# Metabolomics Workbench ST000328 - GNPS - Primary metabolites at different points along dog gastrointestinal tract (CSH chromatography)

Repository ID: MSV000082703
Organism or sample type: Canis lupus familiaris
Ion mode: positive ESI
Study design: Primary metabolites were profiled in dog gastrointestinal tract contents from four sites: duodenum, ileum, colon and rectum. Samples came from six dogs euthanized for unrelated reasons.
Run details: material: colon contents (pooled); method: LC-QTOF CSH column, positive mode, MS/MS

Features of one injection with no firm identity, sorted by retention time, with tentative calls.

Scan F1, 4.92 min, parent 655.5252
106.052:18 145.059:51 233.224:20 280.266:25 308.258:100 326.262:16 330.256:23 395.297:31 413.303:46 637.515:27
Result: Ion formula probably C37H71N2O7+. The call may need more than this one scan.

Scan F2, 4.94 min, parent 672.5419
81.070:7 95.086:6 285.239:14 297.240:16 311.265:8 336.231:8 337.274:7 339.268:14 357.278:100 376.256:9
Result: Ion formula probably C38H74NO8+.
Assigned peaks: 81.070 C6H9+; 95.086 C7H11+; 297.240 C18H33O3+; 336.231 C23H30NO+; 337.274 C21H37O3+; 339.268 C24H35O+; 357.278 C24H37O2+

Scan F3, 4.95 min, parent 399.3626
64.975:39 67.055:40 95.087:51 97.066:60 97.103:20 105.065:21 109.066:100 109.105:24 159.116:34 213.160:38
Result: By mass alone: 159.116 C12H15+, 105.065 C3H9N2O2+, 67.055 C5H7+. No formula scored well. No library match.
